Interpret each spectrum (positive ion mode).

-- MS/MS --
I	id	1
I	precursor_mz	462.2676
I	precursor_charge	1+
81.0701   22% (C6H9+)
93.0697   11% (C7H9+)
105.0698   13% (C8H9+)
119.0852   12% (C9H11+)
121.1013   12% (C9H13+)
126.0219   100% (C2H8NO3S+)
145.1012   16% (C11H13+)
147.1166   13% (C11H15+)
157.1013   12% (C12H13+)
159.1167   41% (C12H15+)
161.1327   13% (C12H17+)
173.1323   12% (C13H17+)
175.1476   11% (C13H19+)
185.1323   24% (C14H17+)
199.1479   45% (C15H19+)
208.0640   29% (C7H14NO4S+)
209.1323   23% (C16H17+)
213.1637   15% (C16H21+)
227.1433   18% (C16H19O+)
319.2418   38% (C24H31+)
337.2520   39% (C24H33O+)
462.2683   55% (precursor)
Call: Ion formula probably C26H40NO4S+. Confidence 0.64. It comes off at 222 s.

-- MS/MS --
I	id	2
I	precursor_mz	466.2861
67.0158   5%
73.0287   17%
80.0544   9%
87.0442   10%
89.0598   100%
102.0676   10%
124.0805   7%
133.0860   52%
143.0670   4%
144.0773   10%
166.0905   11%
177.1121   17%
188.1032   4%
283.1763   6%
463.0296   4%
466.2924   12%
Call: Small ions: 133.0860 C6H13O3+, 89.0598 C4H9O2+, 87.0442 C4H7O2+, 73.0287 C3H5O2+. No formula scored well. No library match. It comes off at 230 s.

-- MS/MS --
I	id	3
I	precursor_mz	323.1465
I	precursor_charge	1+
55.0547   13% (C4H7+)
71.0494   9% (C4H7O+)
80.0233   13%
83.0491   19% (C5H7O+)
84.0806   4%
99.0438   10% (C5H7O2+)
101.0597   44% (C5H9O2+)
107.0852   4% (C8H11+)
109.0649   6% (C7H9O+)
111.0808   4% (C7H11O+)
123.0415   100% (C5H8NaO2+)
123.0803   8% (C8H11O+)
125.0962   5% (C8H13O+)
153.0410   6%
153.0910   9% (C9H13O2+)
167.0689   6%
223.0938   36% (C10H16NaO4+)
305.1710   5%
323.1454   72% (precursor)
Call: Likely formula C15H24O6 ([M+Na]+, ion C15H24NaO6+). Confidence 0.88. It comes off at 197 s.

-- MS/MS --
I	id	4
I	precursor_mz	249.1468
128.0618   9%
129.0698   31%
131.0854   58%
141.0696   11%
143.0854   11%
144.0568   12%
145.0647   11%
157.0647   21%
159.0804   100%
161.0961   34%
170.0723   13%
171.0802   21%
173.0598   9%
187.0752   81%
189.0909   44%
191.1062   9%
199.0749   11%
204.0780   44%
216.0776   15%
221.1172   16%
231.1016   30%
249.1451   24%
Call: Small ions: 143.0854 C11H11+, 131.0854 C10H11+, 129.0698 C10H9+. No formula scored well. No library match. It comes off at 210 s.

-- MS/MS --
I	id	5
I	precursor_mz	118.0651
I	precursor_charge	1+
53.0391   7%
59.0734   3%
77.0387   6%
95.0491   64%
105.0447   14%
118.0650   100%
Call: Ion formula probably C8H8N+. It comes off at 206 s.

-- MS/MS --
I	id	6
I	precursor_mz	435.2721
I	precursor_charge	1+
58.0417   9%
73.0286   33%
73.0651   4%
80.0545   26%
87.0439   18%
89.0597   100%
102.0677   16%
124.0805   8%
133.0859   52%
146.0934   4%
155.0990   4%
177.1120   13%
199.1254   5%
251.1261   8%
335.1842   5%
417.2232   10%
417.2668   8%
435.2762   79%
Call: Small ions: 133.0859 C6H13O3+, 89.0597 C4H9O2+, 87.0439 C4H7O2+, 73.0286 C3H5O2+. No formula scored well. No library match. It comes off at 225 s.

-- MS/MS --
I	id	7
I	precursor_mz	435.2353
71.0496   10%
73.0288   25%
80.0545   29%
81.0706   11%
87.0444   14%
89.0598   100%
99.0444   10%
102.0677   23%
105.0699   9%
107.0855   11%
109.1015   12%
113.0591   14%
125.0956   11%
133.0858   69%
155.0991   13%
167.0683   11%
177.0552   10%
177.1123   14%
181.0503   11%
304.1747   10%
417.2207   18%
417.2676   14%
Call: Small ions: 133.0858 C6H13O3+, 125.0956 C8H13O+, 109.1015 C8H13+, 107.0855 C8H11+, 105.0699 C8H9+, 99.0444 C5H7O2+, 89.0598 C4H9O2+, 87.0444 C4H7O2+, 73.0288 C3H5O2+, 71.0496 C4H7O+. No formula scored well. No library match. It comes off at 228 s.

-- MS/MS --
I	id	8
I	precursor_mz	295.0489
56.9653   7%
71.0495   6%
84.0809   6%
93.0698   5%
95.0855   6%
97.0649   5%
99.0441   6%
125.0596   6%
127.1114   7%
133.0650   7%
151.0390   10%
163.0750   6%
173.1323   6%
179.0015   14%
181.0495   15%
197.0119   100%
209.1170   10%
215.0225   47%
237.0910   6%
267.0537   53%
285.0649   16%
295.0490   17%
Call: Mass differences fit CO to 267.0537. Small ions: 127.1114 C8H15O+, 125.0596 C7H9O2+, 99.0441 C5H7O2+, 95.0855 C7H11+, 84.0809 C5H10N+, 71.0495 C4H7O+. No formula scored well. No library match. It comes off at 208 s.

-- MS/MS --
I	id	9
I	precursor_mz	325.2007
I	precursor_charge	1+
69.0338   20% (C4H5O+)
71.0494   59% (C4H7O+)
81.0338   25% (C5H5O+)
93.0698   24% (C7H9+)
95.0853   20% (C7H11+)
99.0441   34% (C5H7O2+)
107.0490   100% (C7H7O+)
109.0647   23% (C7H9O+)
123.0803   28% (C8H11O+)
125.0960   20% (C8H13O+)
127.1116   34% (C8H15O+)
131.0491   44% (C9H7O+)
133.0647   30% (C9H9O+)
133.1010   23% (C10H13+)
135.0804   26% (C9H11O+)
137.0597   38% (C8H9O2+)
141.0907   19% (C8H13O2+)
147.0805   25% (C10H11O+)
181.0497   66% (C9H9O4+)
297.1482   20%
307.2091   29%
325.1997   99% (precursor)
Call: The ion is C18H29O5+. This scan alone may not settle the call. Confidence 0.90. It comes off at 229 s.

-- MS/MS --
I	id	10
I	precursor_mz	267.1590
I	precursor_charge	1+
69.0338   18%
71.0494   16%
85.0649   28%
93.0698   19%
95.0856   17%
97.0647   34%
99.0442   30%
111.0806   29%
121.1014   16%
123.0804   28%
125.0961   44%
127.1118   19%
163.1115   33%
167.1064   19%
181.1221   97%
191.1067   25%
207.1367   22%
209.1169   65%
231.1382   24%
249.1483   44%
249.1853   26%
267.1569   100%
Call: Mass differences fit H2O to 249.1483, 2 H2O to 231.1382, C2H4O2 to 207.1367, C6H10O4 to 121.1014. Small ions: 163.1115 C11H15O+, 127.1118 C8H15O+, 125.0961 C8H13O+, 123.0804 C8H11O+, 121.1014 C9H13+, 111.0806 C7H11O+, 99.0442 C5H7O2+, 97.0647 C6H9O+, 95.0856 C7H11+, 93.0698 C7H9+, 85.0649 C5H9O+, 71.0494 C4H7O+, 69.0338 C4H5O+. No formula scored well. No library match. It comes off at 201 s.

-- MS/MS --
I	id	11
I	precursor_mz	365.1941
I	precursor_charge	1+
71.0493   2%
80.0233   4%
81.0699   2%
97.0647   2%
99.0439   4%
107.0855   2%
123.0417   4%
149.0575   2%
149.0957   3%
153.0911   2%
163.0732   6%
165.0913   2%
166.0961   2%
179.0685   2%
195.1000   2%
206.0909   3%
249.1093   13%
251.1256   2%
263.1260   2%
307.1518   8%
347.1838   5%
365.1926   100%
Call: Mass differences fit H2O to 347.1838. Small ions: 165.0913 C10H13O2+, 153.0911 C9H13O2+, 149.0957 C10H13O+, 107.0855 C8H11+, 99.0439 C5H7O2+, 97.0647 C6H9O+, 81.0699 C6H9+, 71.0493 C4H7O+. No formula scored well. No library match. It comes off at 226 s.

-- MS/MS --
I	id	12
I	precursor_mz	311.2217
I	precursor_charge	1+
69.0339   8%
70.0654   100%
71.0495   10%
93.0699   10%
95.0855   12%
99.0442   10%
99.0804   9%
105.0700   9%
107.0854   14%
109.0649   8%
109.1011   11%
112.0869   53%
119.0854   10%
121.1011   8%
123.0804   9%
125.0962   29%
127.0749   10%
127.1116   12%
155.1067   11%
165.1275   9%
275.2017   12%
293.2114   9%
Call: Mass differences fit 2 H2O to 275.2017. Small ions: 165.1275 C11H17O+, 155.1067 C9H15O2+, 127.1116 C8H15O+, 127.0749 C7H11O2+, 125.0962 C8H13O+, 123.0804 C8H11O+, 121.1011 C9H13+, 119.0854 C9H11+, 112.0869 C5H10N3+, 109.1011 C8H13+, 109.0649 C7H9O+, 107.0854 C8H11+, 105.0700 C8H9+, 99.0804 C6H11O+, 99.0442 C5H7O2+, 95.0855 C7H11+, 93.0699 C7H9+, 71.0495 C4H7O+, 70.0654 C4H8N+, 69.0339 C4H5O+. No formula scored well. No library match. It comes off at 227 s.

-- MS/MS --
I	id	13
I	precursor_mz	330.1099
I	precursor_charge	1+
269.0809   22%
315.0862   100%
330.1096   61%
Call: Likely metal adduct ion. Confidence 0.59. It comes off at 232 s.

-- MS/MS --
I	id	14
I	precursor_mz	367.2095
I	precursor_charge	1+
167.0679   6% (C7H12NaO3+)
233.1147   6% (C12H18NaO3+)
251.1253   95% (C12H20NaO4+)
265.1412   6% (C13H22NaO4+)
291.1567   8% (C15H24NaO4+ (C3H8O2 lost))
293.1352   10% (C14H22NaO5+ (C4H10O lost))
309.1672   22% (C15H26NaO5+ (C3H6O lost))
349.1991   9% (C18H30NaO5+ (H2O lost))
367.2091   100% (precursor)
Call: Likely formula C18H32O6 ([M+Na]+, ion C18H32NaO6+). Confidence 0.88. It comes off at 214 s.

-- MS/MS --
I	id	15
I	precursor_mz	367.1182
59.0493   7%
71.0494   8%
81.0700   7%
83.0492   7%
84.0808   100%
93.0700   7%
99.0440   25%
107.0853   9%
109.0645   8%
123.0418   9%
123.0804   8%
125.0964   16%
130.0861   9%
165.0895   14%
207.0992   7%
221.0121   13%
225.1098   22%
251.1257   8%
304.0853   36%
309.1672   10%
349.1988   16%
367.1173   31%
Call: Small ions: 130.0861 C6H12NO2+, 125.0964 C8H13O+, 123.0804 C8H11O+, 109.0645 C7H9O+, 107.0853 C8H11+, 99.0440 C5H7O2+, 93.0700 C7H9+, 84.0808 C5H10N+, 83.0492 C5H7O+, 81.0700 C6H9+, 71.0494 C4H7O+, 59.0493 C3H7O+. No formula scored well. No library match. It comes off at 226 s.

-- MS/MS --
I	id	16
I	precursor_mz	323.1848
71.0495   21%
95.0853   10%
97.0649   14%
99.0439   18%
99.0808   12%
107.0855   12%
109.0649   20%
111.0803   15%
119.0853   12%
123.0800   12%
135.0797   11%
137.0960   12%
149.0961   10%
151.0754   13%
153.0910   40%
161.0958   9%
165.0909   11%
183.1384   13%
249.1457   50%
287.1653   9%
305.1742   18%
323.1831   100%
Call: Mass differences fit H2O to 305.1742. Small ions: 161.0958 C11H13O+, 153.0910 C9H13O2+, 151.0754 C9H11O2+, 149.0961 C10H13O+, 137.0960 C9H13O+, 123.0800 C8H11O+, 119.0853 C9H11+, 111.0803 C7H11O+, 109.0649 C7H9O+, 107.0855 C8H11+, 99.0808 C6H11O+, 99.0439 C5H7O2+, 97.0649 C6H9O+, 95.0853 C7H11+, 71.0495 C4H7O+. No formula scored well. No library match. It comes off at 229 s.

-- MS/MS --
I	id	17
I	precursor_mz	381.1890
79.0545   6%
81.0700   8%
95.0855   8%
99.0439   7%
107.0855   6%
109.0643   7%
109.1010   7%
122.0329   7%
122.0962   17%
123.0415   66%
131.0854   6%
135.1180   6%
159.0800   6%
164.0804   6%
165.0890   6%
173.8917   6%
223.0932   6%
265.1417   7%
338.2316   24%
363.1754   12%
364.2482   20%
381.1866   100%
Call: Small ions: 159.0800 C11H11O+, 131.0854 C10H11+, 122.0962 C8H12N+, 109.1010 C8H13+, 109.0643 C7H9O+, 107.0855 C8H11+, 99.0439 C5H7O2+, 95.0855 C7H11+, 81.0700 C6H9+, 79.0545 C6H7+. No formula scored well. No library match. It comes off at 228 s.

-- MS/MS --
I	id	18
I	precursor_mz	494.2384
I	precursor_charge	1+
85.0282   6% (C4H5O2+)
89.0597   11% (C4H9O2+)
90.8894   6%
99.0803   21% (C6H11O+)
152.0552   6% (C4H10NO5+)
163.8159   6%
173.8862   7%
211.0756   18% (C14H11O2+)
223.0752   20% (C15H11O2+)
225.0894   8%
237.0920   32%
251.1069   18% (C17H15O2+)
261.1272   14% (C19H17O+)
279.1377   100%
297.1486   98% (C19H21O3+)
345.1529   6%
428.1447   6%
437.7045   7%
453.0906   7%
Call: The ion is C25H36NO9+. Confidence 1.00. It comes off at 210 s.

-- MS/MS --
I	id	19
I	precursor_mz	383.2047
71.0493   4% (C4H7O+)
73.0284   3% (C3H5O2+)
80.0235   2%
89.0593   3% (C4H9O2+)
95.0490   3% (C6H7O+)
97.0648   3% (C6H9O+)
99.0437   7% (C5H7O2+)
107.0852   3% (C8H11+)
115.0750   4% (C6H11O2+)
123.0414   23% (C5H8NaO2+)
123.8871   2%
267.1200   38% (C12H20NaO5+)
325.1610   7%
365.1937   4% (C18H30NaO6+ (H2O lost))
383.2027   100% (precursor)
Call: Ion formula probably C18H32NaO7+. This scan alone may not settle the call. Confidence 0.79. It comes off at 217 s.

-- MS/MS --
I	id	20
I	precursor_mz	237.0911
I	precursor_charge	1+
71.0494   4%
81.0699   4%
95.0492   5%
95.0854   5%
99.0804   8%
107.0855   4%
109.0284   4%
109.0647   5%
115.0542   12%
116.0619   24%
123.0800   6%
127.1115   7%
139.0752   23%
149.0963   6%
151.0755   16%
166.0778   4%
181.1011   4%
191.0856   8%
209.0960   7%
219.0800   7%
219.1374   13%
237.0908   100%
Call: Ion formula probably C16H13O2+. It comes off at 219 s.

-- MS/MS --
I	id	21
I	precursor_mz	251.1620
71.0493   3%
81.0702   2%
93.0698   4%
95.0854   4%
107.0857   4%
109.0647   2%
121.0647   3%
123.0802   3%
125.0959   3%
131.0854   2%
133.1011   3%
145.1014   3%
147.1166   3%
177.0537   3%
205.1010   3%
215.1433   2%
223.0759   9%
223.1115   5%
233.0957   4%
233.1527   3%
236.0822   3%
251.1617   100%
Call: Small ions: 147.1166 C11H15+, 125.0959 C8H13O+, 123.0802 C8H11O+, 95.0854 C7H11+, 81.0702 C6H9+, 71.0493 C4H7O+. No formula scored well. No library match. It comes off at 211 s.

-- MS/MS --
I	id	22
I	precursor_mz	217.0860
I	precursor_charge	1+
55.0546   2% (C4H7+)
69.0703   2% (C5H9+)
97.1010   3%
107.0855   2%
128.0621   2%
131.0855   2% (C10H11+ (C3H2O3 lost))
143.0703   3%
156.0568   36% (C11H8O+•)
157.1012   3%
159.1168   5%
161.0955   2% (C11H13O+ (C2O2 lost))
164.0484   3%
165.0383   2%
171.1166   2%
173.0597   2% (C11H9O2+ (C2H4O lost))
175.0755   2% (C11H11O2+ (C2H2O lost))
184.0520   8% (C12H8O2+•)
185.0537   5%
194.0592   10%
199.1479   3%
202.0623   20% (C12H10O3+•)
217.0860   100% (precursor)
Call: The ion is C13H13O3+. This scan alone may not settle the call. Confidence 0.94. It comes off at 233 s.

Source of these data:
Source given for the study: environmental samples
Acquired on: Q Exactive
This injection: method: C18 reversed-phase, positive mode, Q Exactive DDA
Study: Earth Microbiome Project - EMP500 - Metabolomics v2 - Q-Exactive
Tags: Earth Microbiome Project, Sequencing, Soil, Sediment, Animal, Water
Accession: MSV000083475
